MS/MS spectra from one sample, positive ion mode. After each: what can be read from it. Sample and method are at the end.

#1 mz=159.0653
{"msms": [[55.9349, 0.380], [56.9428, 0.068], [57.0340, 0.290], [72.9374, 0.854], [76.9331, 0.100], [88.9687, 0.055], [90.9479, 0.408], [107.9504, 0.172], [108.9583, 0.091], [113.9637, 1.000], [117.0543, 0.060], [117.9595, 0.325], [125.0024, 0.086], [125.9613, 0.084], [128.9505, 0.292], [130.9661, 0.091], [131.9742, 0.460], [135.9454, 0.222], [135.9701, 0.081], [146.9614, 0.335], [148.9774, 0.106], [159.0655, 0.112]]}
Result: Reads as inorganic or metal-containing ion. A better scan would help confirm this. Eluted at 0.0 min.

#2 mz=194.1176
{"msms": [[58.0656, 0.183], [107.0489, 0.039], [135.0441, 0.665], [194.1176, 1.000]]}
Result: [M]+ of C11H16NO2; a weak lead is (4-carboxyphenyl)methyl-trimethylazanium, C[N+](C)(C)Cc1ccc(C(=O)O)cc1 or something close to it. Eluted at 0.0 min.
Candidates for C11H16NO2 [M]+, with the chance of each: 0.35 (4-carboxyphenyl)methyl-trimethylazanium, C[N+](C)(C)Cc1ccc(C(=O)O)cc1; 0.06 (3-carboxyphenyl)methyl-trimethylazanium, C[N+](C)(C)Cc1cccc(C(=O)O)c1; 0.59 something else
Fragment ions: m/z 58.0656 C3H8N+ (C8H8O2 lost); m/z 107.0489 C7H7O+ (C4H9NO lost); m/z 135.0441 C8H7O2+ (C3H9N lost); m/z 194.1176 C11H16NO2+ (precursor)

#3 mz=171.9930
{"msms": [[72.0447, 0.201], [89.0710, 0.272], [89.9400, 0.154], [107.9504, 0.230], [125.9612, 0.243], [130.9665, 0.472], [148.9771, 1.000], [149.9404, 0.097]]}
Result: Reads as inorganic or metal-containing ion. Eluted at 0.1 min.

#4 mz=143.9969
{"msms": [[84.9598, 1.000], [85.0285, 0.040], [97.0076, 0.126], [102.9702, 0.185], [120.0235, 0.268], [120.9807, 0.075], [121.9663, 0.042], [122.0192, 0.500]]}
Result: Reads as inorganic or metal-containing ion. A better scan would help confirm this. Eluted at 0.1 min.

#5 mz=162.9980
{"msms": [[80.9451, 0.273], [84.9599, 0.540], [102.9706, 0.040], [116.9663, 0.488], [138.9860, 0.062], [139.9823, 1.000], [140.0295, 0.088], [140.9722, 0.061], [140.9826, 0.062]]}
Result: Reads as inorganic or metal-containing ion. Eluted at 0.1 min.

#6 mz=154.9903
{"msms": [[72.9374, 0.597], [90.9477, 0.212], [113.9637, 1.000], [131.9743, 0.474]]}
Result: Reads as inorganic or metal-containing ion. Eluted at 0.1 min.

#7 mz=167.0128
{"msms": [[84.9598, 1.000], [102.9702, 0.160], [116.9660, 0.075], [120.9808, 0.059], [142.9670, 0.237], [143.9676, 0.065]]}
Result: Reads as inorganic or metal-containing ion. Eluted at 0.1 min.

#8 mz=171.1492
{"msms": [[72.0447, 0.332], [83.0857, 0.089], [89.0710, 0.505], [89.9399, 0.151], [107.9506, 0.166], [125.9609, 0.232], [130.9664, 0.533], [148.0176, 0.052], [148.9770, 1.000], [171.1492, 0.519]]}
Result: Tentative composition C9H19N2O+. Some main peaks are unassigned, so the spectrum may be mixed. Eluted at 0.1 min.

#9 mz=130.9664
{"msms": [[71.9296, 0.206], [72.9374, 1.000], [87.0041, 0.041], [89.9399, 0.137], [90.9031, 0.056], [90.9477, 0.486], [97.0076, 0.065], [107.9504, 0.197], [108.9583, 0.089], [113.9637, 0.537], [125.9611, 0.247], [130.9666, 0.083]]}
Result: Reads as inorganic or metal-containing ion. Eluted at 0.1 min.

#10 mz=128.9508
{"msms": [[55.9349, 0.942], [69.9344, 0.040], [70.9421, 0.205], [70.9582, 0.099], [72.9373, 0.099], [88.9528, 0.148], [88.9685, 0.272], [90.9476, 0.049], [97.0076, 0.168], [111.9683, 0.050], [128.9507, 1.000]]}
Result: Reads as inorganic or metal-containing ion. Eluted at 0.2 min.

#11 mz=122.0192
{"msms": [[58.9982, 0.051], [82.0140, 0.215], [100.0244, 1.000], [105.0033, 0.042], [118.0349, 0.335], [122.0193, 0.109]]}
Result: Probably not a sample metabolite as such: magnesium adduct ion, MgC3H7O2Na+. Eluted at 0.2 min.

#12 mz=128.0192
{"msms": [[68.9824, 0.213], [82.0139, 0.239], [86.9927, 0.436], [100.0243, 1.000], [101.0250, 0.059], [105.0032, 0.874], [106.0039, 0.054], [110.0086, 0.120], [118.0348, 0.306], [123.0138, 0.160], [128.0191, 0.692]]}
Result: Probably not a sample metabolite as such: magnesium adduct ion, MgC3H6NO3+. Eluted at 0.2 min.

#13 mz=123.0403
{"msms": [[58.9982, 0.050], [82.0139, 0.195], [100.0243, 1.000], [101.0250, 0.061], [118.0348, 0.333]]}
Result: Probably not a sample metabolite as such: magnesium adduct ion, MgC4H7N2O+. Eluted at 0.2 min.

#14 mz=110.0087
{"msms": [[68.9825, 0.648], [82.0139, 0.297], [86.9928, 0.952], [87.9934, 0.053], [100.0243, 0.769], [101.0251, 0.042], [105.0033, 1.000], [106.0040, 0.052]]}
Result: Probably not a sample metabolite as such: magnesium adduct ion, MgC3H4NO2+. Eluted at 0.2 min.

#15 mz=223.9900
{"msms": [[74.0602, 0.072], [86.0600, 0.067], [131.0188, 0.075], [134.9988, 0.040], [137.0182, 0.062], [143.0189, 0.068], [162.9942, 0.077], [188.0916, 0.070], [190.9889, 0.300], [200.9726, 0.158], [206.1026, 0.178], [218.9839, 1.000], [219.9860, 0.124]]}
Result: Reads as metal adduct ion. Eluted at 0.2 min.

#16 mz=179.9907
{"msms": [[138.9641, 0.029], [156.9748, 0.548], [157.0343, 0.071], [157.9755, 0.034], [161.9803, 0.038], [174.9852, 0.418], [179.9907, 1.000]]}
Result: Reads as inorganic or metal-containing ion. Eluted at 0.2 min.

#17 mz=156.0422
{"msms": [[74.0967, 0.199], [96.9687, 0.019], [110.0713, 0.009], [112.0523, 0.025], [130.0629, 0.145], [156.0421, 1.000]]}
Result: Reads as inorganic or metal-containing ion. A better scan would help confirm this. Eluted at 0.2 min.

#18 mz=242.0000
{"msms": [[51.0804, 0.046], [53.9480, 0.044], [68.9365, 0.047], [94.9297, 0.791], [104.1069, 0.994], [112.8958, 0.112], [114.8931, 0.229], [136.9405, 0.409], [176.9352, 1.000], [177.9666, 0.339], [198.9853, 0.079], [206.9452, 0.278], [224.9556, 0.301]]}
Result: Reads as inorganic or metal-containing ion. Eluted at 0.2 min.

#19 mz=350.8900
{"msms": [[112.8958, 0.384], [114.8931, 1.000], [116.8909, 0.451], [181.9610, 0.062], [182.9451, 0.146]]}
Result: Reads as inorganic or metal-containing ion. Eluted at 0.2 min.

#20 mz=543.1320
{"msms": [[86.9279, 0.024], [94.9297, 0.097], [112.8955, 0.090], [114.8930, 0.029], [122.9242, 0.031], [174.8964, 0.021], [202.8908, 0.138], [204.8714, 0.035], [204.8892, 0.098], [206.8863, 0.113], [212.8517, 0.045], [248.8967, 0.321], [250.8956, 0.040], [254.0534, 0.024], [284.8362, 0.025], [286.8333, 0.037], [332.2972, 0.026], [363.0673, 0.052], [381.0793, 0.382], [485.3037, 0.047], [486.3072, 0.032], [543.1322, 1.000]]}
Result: Tentative composition C21H28NaO15+. Eluted at 0.3 min.

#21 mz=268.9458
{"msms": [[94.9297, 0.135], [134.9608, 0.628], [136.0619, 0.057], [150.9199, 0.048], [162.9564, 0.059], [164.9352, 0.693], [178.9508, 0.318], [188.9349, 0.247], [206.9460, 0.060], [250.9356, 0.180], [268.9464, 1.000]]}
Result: Reads as inorganic or metal-containing ion. Eluted at 0.3 min.

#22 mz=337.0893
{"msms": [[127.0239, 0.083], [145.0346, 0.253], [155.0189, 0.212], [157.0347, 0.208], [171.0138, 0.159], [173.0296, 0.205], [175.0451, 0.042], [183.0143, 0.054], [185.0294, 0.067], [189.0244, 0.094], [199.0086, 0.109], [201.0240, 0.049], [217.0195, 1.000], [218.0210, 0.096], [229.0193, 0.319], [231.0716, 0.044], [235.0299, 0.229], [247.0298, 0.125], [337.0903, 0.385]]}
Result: Ranked ion formulas (unconfirmed): C9H22O11P+, score 0.30. Eluted at 0.3 min.

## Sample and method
Source given for the study: C57BL/6N
Instrument: Q Exactive
Preparation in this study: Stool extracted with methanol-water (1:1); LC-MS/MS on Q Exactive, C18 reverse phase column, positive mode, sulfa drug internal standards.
Time: necropsy
Method: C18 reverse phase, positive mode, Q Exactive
Extract: methanol-water (1:1)
Latitude and longitude as deposited: 42.06 N, 87.67 W
Material: rodent bedding
Data set: ONR Primary - Stool
Accession: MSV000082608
